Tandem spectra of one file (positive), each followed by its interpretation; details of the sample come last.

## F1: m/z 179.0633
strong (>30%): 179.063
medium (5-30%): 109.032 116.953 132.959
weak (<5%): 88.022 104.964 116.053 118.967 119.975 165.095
No annotation. Retention time: 900 s. CE 30.

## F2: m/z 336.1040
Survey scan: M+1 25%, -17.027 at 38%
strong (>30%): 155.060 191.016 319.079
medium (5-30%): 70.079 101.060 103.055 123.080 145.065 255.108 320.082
Likely formula C20H14O2S ([M+NH4]+, ion C20H18NO2S+). Retention time: 902 s. CE 30.
Structure candidates for C20H14O2S [M+NH4]+, most likely first: 2-naphthalen-2-ylsulfonylnaphthalene, O=S(=O)(c1ccc2ccccc2c1)c1ccc2ccccc2c1: 32% | 1-naphthalen-1-ylsulfonylnaphthalene, O=S(=O)(c1cccc2ccccc12)c1cccc2ccccc12: 5% | 2-naphthalen-1-ylsulfonylnaphthalene, O=S(=O)(c1ccc2ccccc2c1)c1cccc2ccccc12: 5% | other: 58%
Peak formulas, by exact mass: 101.060: C5H9O2+ | 103.055: C8H7+ | 123.080: C8H11O+ | 145.065: C10H9O+ | 319.079: C20H15O2S+

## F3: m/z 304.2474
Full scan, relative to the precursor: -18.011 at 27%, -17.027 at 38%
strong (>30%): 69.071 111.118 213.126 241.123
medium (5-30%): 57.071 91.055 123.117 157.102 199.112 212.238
Ion formula probably C16H34NO4+. Retention time: 903 s. CE 30.
Peak formulas, by exact mass: 57.071: C4H9+ | 69.071: C5H9+ | 91.055: C7H7+ | 111.118: C8H15+ | 123.117: C9H15+ | 157.102: C12H13+ | 212.238: C14H30N+

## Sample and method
Sample origin: Homo sapiens
MS platform: Agilent 6545 QTOF
Run details: material: breast cancer cells; strain: MDA-MB-231; extract: 80% methanol; genotype: control (empty vector); chromatography: Reversed phase; Agilent InfityLab Poroshell 120 SB-C18 (100 x 2.1mm, 2.7um)
Study: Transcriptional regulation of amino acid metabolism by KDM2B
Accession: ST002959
